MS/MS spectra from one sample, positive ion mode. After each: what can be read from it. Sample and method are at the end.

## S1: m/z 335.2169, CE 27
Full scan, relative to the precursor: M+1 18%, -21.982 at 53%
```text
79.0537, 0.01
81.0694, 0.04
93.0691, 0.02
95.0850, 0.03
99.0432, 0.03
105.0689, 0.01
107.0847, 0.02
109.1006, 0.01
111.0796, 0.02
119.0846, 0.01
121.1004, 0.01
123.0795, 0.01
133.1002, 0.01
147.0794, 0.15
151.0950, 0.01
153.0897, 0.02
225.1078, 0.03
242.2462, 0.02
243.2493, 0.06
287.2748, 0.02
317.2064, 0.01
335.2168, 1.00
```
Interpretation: Likely formula C18H32O4 ([M+Na]+, ion C18H32NaO4+). A better scan would help confirm this. (p = 0.80). Retention 70 s.
Assigned peaks: 79.0537: C6H7+; 81.0694: C6H9+; 93.0691: C7H9+; 95.0850: C7H11+; 99.0432: C5H7O2+; 105.0689: C8H9+; 107.0847: C8H11+; 109.1006: C8H13+; 111.0796: C7H11O+; 119.0846: C9H11+; 121.1004: C9H13+; 123.0795: C8H11O+; 133.1002: C10H13+; 147.0794: C10H11O+; 151.0950: C6H15O4+; 153.0897: C9H13O2+; 225.1078: C10H18NaO4+; 317.2064: C18H30NaO3+ loss of H2O; 335.2168: C18H32NaO4+ (precursor)

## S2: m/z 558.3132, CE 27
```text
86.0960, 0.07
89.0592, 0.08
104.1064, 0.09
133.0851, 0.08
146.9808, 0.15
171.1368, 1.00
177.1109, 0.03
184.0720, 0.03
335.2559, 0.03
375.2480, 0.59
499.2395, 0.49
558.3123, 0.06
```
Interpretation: Likely the lipid PC 18:1 (C26H50NO8P, [M+Na]+). Another ion of the same compound would help confirm this. (p = 0.83) The spectrum may be mixed. Retention 68 s.
Assigned peaks: 86.0960: C5H12N+; 89.0592: C4H9O2+; 104.1064: C5H14NO+; 133.0851: C6H13O3+; 146.9808: C2H5NaO4P+; 171.1368: C10H19O2+; 375.2480: C21H36NaO4+; 499.2395: C23H41NaO8P+ loss of C3H9N; 558.3123: C26H50NNaO8P+ (precursor)

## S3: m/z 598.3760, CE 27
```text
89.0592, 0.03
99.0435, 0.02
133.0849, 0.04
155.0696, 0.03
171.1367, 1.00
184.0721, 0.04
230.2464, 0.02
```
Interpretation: Ranked ion formulas (unconfirmed): C35H52NO7+ (score 0.11, explains 70%). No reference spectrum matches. Retention 70 s.

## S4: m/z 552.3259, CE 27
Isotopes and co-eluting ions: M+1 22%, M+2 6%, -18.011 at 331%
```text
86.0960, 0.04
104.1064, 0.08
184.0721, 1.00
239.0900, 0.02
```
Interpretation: A weak lead: PC 18:1;O, C26H50NO9P, [M+H]+. (p = 0.71). Retention 69 s.
Assigned peaks: 104.1064: C5H14NO+; 184.0721: C5H15NO4P+

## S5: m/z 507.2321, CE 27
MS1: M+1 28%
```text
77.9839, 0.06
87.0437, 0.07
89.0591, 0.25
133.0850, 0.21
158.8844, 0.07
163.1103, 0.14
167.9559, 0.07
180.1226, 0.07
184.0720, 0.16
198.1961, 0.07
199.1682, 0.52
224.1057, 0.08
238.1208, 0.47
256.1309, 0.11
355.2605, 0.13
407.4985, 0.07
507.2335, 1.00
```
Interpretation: Small ions: 89.0591 C4H9O2+, 87.0437 C4H7O2+. Formula: undetermined. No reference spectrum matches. Retention 72 s.

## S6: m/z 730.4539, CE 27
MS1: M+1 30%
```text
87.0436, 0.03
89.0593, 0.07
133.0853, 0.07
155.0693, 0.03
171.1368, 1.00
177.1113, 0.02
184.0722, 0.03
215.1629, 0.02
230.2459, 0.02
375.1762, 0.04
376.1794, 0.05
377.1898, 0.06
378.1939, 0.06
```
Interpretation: Tentatively CCCCCCCC(=O)OCCOCCOCCOCCOCCOCCOCCOCCOCCOCCOC(=O)CCCCC(=O)O or a related isomer (C34H64O15, [M+NH4]+). (p = 0.50). Retention 68 s.
Assigned peaks: 89.0593: C4H9O2+; 133.0853: C6H13O3+; 171.1368: C10H19O2+; 375.1762: C21H27O6+; 376.1794: C13H30NO11+; 377.1898: C28H25O+
Candidates for C34H64O15 [M+NH4]+, with the chance of each: 0.42 CCCCCCCC(=O)OCCOCCOCCOCCOCCOCCOCCOCCOCCOCCOC(=O)CCCCC(=O)O; 0.14 CCCCC(CC)C(=O)OCCOCCOCCOCCOCCOCCOCCOCCOCCOCCOC(=O)CCCCC(=O)O; 0.44 other

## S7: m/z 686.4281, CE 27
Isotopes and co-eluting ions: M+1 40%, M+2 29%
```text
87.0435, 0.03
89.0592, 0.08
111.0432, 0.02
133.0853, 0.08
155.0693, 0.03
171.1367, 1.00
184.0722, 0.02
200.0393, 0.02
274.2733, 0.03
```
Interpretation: Likely formula C32H60O14 ([M+NH4]+, ion C32H64NO14+). (p = 0.90). Retention 70 s.
Assigned peaks: 89.0592: C4H9O2+; 133.0853: C6H13O3+; 171.1367: C10H19O2+
Candidates for C32H60O14 [M+NH4]+, with the chance of each: 0.12 CCCCCCCC(=O)OCCOCCOCCOCCOCCOCCOCCOCCOCCOC(=O)CCCCC(=O)O; 0.04 CCCCC(CC)C(=O)OCCOCCOCCOCCOCCOCCOCCOCCOCCOC(=O)CCCCC(=O)O; 0.84 other

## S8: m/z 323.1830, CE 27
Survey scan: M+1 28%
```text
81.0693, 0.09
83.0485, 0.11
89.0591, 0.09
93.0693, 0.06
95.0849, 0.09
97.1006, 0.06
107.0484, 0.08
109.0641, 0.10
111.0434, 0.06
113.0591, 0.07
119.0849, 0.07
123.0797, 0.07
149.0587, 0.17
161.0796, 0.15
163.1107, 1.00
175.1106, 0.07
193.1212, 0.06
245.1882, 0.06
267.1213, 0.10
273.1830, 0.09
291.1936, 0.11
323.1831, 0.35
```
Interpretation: Small ions: 119.0849 C9H11+, 97.1006 C7H13+, 95.0849 C7H11+, 93.0693 C7H9+, 89.0591 C4H9O2+, 81.0693 C6H9+. Formula: undetermined. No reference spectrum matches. Retention 75 s.

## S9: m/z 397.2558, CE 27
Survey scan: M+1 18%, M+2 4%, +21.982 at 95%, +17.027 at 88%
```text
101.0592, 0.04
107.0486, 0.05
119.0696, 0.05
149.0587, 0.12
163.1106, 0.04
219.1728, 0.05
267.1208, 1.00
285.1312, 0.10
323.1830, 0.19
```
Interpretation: Likely CC(C)(C)c1cc(CCC(=O)OCC(CO)(CO)CO)cc(C(C)(C)C)c1O (C22H36O6, [M+H]+). (p = 0.74). Retention 75 s.
Assigned peaks: 101.0592: C5H9O2+; 107.0486: C7H7O+ hydroxybenzyl; 119.0696: C5H11O3+ (piece *CC(CO)(CO)CO); 149.0587: C9H9O2+; 219.1728: C15H23O+ (piece *Cc1cc(C(C)(C)C)c(O)c(C(C)(C)C)c1); 267.1208: C14H19O5+; 285.1312: C14H21O6+; 323.1830: C18H27O5+ loss of C4H10O
Candidates for C22H36O6 [M+H]+, with the chance of each: 0.74 CC(C)(C)c1cc(CCC(=O)OCC(CO)(CO)CO)cc(C(C)(C)C)c1O; 0.26 other

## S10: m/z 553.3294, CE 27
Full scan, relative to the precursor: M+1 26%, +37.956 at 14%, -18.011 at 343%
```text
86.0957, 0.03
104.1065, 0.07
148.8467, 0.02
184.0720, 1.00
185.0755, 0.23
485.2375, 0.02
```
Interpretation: A weak lead: PC 18:1;O, C26H50NO9P, [M+H]+. What was isolated is the M+1 isotope of that ion. (p = 0.64). Retention 70 s.

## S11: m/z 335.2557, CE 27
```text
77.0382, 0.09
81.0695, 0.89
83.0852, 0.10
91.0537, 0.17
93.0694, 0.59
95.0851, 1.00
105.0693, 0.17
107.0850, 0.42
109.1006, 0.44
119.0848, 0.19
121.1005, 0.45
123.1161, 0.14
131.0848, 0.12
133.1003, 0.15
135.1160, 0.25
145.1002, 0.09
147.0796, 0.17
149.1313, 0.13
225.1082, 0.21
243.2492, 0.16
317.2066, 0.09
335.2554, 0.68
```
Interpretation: A weak lead: MG 18:3, C21H36O4, [M+H-H2O]+. (p = 0.67) The spectrum may be mixed. Retention 75 s.
Assigned peaks: 77.0382: C6H5+; 81.0695: C6H9+; 83.0852: C6H11+; 91.0537: C7H7+; 93.0694: C7H9+; 95.0851: C7H11+; 105.0693: C8H9+; 107.0850: C8H11+; 109.1006: C8H13+; 119.0848: C9H11+; 121.1005: C9H13+; 123.1161: C9H15+; 131.0848: C10H11+; 133.1003: C10H13+; 135.1160: C10H15+; 145.1002: C11H13+; 147.0796: C10H11O+; 149.1313: C11H17+; 335.2554: C21H35O3+ (precursor)

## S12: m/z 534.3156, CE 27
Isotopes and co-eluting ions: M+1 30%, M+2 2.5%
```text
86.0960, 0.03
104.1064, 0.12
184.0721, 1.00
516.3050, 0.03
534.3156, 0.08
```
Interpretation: Likely the lipid PC 18:2 (C26H48NO8P, [M+H]+). (p = 0.87). Retention 74 s.
Assigned peaks: 104.1064: C5H14NO+; 184.0721: C5H15NO4P+; 534.3156: C26H49NO8P+ (precursor)

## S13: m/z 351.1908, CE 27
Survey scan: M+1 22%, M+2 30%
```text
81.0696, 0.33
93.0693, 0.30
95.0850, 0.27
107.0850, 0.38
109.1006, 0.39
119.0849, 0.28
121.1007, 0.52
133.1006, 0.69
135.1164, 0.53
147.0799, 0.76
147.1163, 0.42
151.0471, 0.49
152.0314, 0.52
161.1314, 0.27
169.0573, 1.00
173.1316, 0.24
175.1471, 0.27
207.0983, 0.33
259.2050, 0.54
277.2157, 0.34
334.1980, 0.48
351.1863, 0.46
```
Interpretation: Small ions: 173.1316 C13H17+, 161.1314 C12H17+, 147.1163 C11H15+, 135.1164 C10H15+, 133.1006 C10H13+, 121.1007 C9H13+, 119.0849 C9H11+, 109.1006 C8H13+, 107.0850 C8H11+, 95.0850 C7H11+, 93.0693 C7H9+, 81.0696 C6H9+. Formula: undetermined. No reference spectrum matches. Retention 73 s.

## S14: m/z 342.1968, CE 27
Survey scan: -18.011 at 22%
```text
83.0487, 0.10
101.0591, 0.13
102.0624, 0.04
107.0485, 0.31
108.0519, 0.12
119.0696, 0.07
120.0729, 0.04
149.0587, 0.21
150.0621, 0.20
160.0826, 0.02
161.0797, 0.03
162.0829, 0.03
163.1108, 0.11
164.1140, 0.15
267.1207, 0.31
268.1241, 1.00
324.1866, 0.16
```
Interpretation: Best ion formula, uncertain: C18H29O6+. What was isolated is the M+1 isotope of that ion. Retention 75 s.

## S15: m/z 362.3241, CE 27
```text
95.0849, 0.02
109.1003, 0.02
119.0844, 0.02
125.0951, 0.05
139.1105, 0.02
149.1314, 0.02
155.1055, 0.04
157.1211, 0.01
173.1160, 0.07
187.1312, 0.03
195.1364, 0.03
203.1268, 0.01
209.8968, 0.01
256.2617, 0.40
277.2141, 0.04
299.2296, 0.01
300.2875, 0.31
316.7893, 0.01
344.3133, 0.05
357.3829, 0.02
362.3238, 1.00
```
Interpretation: Best ion formula, uncertain: C20H44NO4+. (p = 0.73). Retention 74 s.
Assigned peaks: 95.0849: C7H11+; 109.1003: C8H13+; 119.0844: C9H11+; 125.0951: C8H13O+; 149.1314: C11H17+; 155.1055: C9H15O2+; 173.1160: C9H17O3+; 187.1312: C10H19O3+; 195.1364: C12H19O2+; 256.2617: C16H34NO+; 300.2875: C18H38NO2+ loss of C2H6O2; 344.3133: C20H42NO3+ loss of H2O; 362.3238: C20H44NO4+ (precursor)

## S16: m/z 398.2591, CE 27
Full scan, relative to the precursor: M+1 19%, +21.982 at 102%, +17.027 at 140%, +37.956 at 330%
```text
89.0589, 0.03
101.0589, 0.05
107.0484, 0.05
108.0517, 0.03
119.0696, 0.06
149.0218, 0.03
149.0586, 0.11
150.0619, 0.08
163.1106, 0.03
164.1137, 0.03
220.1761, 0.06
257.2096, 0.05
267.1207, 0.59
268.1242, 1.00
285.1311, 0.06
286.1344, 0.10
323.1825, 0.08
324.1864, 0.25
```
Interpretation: Best ion formula, uncertain: C22H37O6+. What was isolated is the M+1 isotope of that ion. Retention 75 s.

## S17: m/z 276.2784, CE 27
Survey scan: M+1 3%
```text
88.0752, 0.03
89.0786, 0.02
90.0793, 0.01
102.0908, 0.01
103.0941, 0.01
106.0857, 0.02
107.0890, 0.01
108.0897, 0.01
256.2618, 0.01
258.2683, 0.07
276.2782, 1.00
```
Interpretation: Formula: undetermined. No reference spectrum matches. Retention 71 s.

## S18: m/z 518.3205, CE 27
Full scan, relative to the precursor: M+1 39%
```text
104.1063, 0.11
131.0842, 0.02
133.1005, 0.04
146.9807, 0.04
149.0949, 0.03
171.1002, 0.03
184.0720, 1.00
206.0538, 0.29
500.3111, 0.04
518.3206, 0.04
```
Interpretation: Likely the lipid LPC 18:3 (C26H48NO7P, [M+H]+). (p = 0.80). Retention 71 s.
Assigned peaks: 104.1063: C5H14NO+; 184.0720: C5H15NO4P+; 518.3206: C26H49NO7P+ (precursor)

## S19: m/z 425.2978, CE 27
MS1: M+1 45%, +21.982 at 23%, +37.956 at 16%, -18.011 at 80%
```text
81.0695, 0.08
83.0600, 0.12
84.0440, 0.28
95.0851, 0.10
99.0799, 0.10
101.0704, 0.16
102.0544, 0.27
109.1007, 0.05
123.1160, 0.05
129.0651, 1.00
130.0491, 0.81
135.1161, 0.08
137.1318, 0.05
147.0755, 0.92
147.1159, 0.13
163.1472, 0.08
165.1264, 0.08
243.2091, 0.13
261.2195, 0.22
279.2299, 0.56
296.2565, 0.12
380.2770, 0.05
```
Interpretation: Small ions: 163.1472 C12H19+, 147.1159 C11H15+, 147.0755 C5H11N2O3+, 135.1161 C10H15+, 130.0491 C5H8NO3+, 129.0651 C5H9N2O2+, 109.1007 C8H13+, 102.0544 C4H8NO2+, 101.0704 C4H9N2O+, 95.0851 C7H11+, 84.0440 C4H6NO+, 83.0600 C4H7N2+, 81.0695 C6H9+. Formula: undetermined. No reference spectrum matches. Retention 71 s.

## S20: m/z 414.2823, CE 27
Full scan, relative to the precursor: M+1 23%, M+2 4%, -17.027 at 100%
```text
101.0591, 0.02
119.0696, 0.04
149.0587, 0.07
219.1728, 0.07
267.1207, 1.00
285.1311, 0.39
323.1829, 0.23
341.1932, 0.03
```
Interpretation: Composition C22H40NO6+; not identified further. Some main peaks are unassigned, so the spectrum may be mixed. Retention 76 s.

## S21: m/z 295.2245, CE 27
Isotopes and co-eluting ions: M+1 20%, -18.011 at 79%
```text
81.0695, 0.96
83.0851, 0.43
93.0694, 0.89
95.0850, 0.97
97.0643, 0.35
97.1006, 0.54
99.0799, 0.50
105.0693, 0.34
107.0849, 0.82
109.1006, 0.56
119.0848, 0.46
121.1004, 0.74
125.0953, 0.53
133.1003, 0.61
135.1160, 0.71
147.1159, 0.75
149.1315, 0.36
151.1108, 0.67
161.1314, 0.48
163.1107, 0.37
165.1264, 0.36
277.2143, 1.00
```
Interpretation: Best ion formula, uncertain: C18H31O3+. (p = 0.80). Retention 69 s.
Assigned peaks: 81.0695: C6H9+; 83.0851: C6H11+; 93.0694: C7H9+; 95.0850: C7H11+; 97.0643: C6H9O+; 97.1006: C7H13+; 99.0799: C6H11O+; 105.0693: C8H9+; 107.0849: C8H11+; 109.1006: C8H13+; 119.0848: C9H11+; 121.1004: C9H13+; 125.0953: C8H13O+; 133.1003: C10H13+; 135.1160: C10H15+; 147.1159: C11H15+; 149.1315: C11H17+; 151.1108: C10H15O+; 161.1314: C12H17+; 163.1107: C11H15O+; 165.1264: C11H17O+; 277.2143: C18H29O2+ loss of H2O

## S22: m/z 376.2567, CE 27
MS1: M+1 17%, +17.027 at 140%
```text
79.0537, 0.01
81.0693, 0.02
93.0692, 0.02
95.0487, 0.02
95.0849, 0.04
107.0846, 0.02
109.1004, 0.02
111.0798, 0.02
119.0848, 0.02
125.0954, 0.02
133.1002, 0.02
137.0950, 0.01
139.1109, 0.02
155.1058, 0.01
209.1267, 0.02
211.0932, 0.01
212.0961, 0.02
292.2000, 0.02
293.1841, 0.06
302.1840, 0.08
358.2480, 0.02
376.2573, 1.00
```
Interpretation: Likely formula C21H33N3O3 ([M+H]+, ion C21H34N3O3+). A better scan would help confirm this. (p = 0.87). Retention 72 s.
Assigned peaks: 79.0537: C6H7+; 81.0693: C6H9+; 93.0692: C7H9+; 95.0487: C6H7O+; 95.0849: C7H11+; 107.0846: C8H11+; 109.1004: C8H13+; 111.0798: C7H11O+; 119.0848: C9H11+; 125.0954: C8H13O+; 133.1002: C10H13+; 137.0950: C9H13O+; 139.1109: C9H15O+; 155.1058: C9H15O2+; 209.1267: C11H17N2O2+; 211.0932: C9H13N3O3+•; 292.2000: C16H26N3O2+ loss of C5H8O; 293.1841: C16H25N2O3+ loss of C5H9N; 302.1840: C17H24N3O2+ loss of C4H10O; 358.2480: C21H32N3O2+ loss of H2O; 376.2573: C21H34N3O3+ (precursor)
Candidates for C21H33N3O3 [M+H]+, with the chance of each: 0.45 CC(C)(C)C(=O)Nc1cc(NC(=O)C(C)(C)C)cc(NC(=O)C(C)(C)C)c1; 0.08 N-[3,5-bis(2-methylbutanoylamino)phenyl]-2-methylbutanamide, CCC(C)C(=O)Nc1cc(NC(=O)C(C)CC)cc(NC(=O)C(C)CC)c1; 0.03 CC(C)(C)C(=O)Nc1ccc(NC(=O)C(C)(C)C)c(NC(=O)C(C)(C)C)c1; 0.44 other

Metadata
Organism or sample type: Helicoverpa armigera
Mass spectrometer: Thermo Fusion Tribrid Orbitrap
Material: whole larvae
Medium: artificial diet
Method: positive mode
Time: late response (48 h)
Treatment: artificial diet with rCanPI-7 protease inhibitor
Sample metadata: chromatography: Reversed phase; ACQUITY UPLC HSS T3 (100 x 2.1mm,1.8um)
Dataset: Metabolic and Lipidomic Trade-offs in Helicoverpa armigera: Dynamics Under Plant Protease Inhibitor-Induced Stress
